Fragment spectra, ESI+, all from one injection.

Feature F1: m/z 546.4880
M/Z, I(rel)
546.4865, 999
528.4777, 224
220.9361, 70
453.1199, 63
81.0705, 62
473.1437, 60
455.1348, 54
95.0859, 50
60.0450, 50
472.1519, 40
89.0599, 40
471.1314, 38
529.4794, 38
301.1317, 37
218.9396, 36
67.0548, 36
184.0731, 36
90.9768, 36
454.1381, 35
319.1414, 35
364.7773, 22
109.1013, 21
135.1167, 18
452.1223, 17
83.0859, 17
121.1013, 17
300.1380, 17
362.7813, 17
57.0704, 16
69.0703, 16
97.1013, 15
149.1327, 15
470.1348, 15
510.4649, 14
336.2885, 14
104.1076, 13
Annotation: Tentative composition C35H64NO3+. RT 51.7 min.

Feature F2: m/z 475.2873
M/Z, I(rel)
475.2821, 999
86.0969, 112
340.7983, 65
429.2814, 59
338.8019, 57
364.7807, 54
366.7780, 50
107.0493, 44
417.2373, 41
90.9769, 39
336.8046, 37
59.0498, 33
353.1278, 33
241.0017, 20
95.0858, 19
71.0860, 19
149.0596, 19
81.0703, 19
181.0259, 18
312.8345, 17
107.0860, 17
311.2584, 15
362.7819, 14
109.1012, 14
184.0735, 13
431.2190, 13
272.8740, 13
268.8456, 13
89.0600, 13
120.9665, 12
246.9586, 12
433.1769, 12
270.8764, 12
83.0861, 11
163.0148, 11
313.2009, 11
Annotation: Small ions: 109.1012 C8H13+, 107.0860 C8H11+, 107.0493 C7H7O+, 95.0858 C7H11+, 89.0600 C4H9O2+, 86.0969 C5H12N+, 83.0861 C6H11+, 81.0703 C6H9+, 71.0860 C5H11+, 59.0498 C3H7O+. RT 51.7 min.

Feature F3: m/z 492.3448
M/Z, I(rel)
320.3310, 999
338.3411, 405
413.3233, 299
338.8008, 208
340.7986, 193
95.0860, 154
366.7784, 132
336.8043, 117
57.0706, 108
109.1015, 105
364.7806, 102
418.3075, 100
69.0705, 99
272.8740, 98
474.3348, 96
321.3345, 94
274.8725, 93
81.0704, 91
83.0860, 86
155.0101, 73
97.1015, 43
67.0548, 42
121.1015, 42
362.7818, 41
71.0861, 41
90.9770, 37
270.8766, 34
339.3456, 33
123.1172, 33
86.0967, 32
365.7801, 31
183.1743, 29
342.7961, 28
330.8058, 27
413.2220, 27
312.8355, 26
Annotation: Likely the lipid LPE O-20:2 (C25H50NO6P, [M+H]+). RT 51.7 min.

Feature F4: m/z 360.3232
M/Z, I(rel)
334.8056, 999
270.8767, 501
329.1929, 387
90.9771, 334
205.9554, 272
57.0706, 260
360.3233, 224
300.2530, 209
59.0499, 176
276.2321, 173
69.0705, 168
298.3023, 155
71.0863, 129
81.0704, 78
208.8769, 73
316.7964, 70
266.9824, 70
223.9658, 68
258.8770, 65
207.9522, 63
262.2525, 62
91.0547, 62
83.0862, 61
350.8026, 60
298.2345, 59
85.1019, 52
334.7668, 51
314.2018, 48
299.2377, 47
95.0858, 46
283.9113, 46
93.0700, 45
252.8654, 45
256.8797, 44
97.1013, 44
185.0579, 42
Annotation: The ion is C22H43NNaO+. This ion alone may not settle the call. RT 51.7 min.

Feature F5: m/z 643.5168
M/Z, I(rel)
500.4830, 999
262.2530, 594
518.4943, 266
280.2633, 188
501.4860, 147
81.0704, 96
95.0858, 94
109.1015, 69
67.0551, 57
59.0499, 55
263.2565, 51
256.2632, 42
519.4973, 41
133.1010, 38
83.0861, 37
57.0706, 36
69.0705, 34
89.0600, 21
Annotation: Tentatively CCCCCCCCCC=CCCC=CC(O)C(COP(=O)(O)CCN)NC(=O)CCCCCCCCCCCCCCC or a related isomer (C36H71N2O5P, [M+H]+). Likely class: Sphingolipids. Confidence 0.52. RT 51.7 min.
Structure candidates for C36H71N2O5P [M+H]+, most likely first: CCCCCCCCCC=CCCC=CC(O)C(COP(=O)(O)CCN)NC(=O)CCCCCCCCCCCCCCC 0.38; other 0.62
Peaks: 59.0499 C3H7O+; 67.0551 C5H7+; 81.0704 C6H9+; 95.0858 C7H11+; 109.1015 C8H13+; 256.2632 C16H34NO+; 262.2530 C18H32N+; 280.2633 C18H34NO+; 500.4830 C34H62NO+ (C2H10NO4P lost); 518.4943 C34H64NO2+ (C2H8NO3P lost)

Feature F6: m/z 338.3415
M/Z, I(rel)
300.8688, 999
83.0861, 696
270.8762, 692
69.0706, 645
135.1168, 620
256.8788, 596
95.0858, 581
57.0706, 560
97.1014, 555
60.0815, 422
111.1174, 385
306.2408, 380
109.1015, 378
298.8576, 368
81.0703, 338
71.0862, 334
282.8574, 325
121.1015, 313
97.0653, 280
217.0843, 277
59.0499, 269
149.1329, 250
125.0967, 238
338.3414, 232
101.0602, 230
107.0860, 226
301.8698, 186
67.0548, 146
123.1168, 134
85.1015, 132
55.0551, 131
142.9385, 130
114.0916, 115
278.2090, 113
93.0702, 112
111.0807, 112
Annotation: The ion is C22H44NO+. May be an in-source fragment. Confidence 0.99. RT 51.7 min.
Peaks: 55.0551 C4H7+; 57.0706 C4H9+; 59.0499 C3H7O+; 60.0815 C3H10N+; 67.0548 C5H7+; 69.0706 C5H9+; 71.0862 C5H11+; 81.0703 C6H9+; 83.0861 C6H11+; 85.1015 C6H13+; 93.0702 C7H9+; 95.0858 C7H11+; 97.0653 C6H9O+; 97.1014 C7H13+; 107.0860 C8H11+; 109.1015 C8H13+; 111.0807 C7H11O+; 111.1174 C8H15+; 114.0916 C6H12NO+; 121.1015 C9H13+; 123.1168 C9H15+; 125.0967 C8H13O+; 135.1168 C10H15+; 149.1329 C11H17+ (C11H27NO lost); 338.3414 C22H44NO+ (precursor)

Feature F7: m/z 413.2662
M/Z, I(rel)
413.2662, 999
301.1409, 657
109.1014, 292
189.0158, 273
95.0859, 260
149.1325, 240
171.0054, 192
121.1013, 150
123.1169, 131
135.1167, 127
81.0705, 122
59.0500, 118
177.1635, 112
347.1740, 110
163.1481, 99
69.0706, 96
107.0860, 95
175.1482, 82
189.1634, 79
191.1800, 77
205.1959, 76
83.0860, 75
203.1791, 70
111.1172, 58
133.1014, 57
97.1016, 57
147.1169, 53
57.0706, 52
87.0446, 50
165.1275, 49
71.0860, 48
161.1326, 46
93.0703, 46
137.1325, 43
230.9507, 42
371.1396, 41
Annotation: Tentative composition C24H38NaO4+. Confidence 0.78. RT 51.7 min.
Peaks: 57.0706 C4H9+; 59.0500 C3H7O+; 69.0706 C5H9+; 71.0860 C5H11+; 81.0705 C6H9+; 83.0860 C6H11+; 87.0446 C4H7O2+; 93.0703 C7H9+; 95.0859 C7H11+; 97.1016 C7H13+; 107.0860 C8H11+; 109.1014 C8H13+; 111.1172 C8H15+; 121.1013 C9H13+; 123.1169 C9H15+; 133.1014 C10H13+; 135.1167 C10H15+; 137.1325 C10H17+; 147.1169 C11H15+; 149.1325 C11H17+; 161.1326 C12H17+; 163.1481 C12H19+; 165.1275 C11H17O+; 175.1482 C13H19+; 177.1635 C13H21+; 189.0158 C8H6NaO4+; 189.1634 C14H21+; 191.1800 C14H23+; 203.1791 C15H23+; 205.1959 C15H25+; 301.1409 C16H22NaO4+ (C8H16 lost); 413.2662 C24H38NaO4+ (precursor)

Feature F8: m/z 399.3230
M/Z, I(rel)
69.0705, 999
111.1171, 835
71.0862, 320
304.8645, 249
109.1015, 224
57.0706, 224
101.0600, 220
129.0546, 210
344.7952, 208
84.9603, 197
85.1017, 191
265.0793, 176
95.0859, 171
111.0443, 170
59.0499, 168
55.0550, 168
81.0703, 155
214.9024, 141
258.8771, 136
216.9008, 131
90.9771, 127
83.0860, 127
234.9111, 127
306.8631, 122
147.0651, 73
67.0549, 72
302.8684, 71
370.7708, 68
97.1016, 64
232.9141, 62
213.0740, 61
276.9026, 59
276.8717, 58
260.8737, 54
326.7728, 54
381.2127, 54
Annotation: Tentative composition C27H43O2+. Confidence 0.81. RT 51.7 min.
Peaks: 55.0550 C4H7+; 57.0706 C4H9+; 59.0499 C3H7O+; 67.0549 C5H7+; 69.0705 C5H9+; 71.0862 C5H11+; 81.0703 C6H9+; 83.0860 C6H11+; 85.1017 C6H13+; 95.0859 C7H11+; 97.1016 C7H13+; 101.0600 C5H9O2+; 109.1015 C8H13+; 111.0443 C6H7O2+; 111.1171 C8H15+

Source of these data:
Source: Bathymodiolus azoricus
Instrument: Q Exactive
Preparation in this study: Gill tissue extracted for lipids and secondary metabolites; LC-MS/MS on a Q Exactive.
Material: gill tissue
Project: Bathymodiolus comp
MassIVE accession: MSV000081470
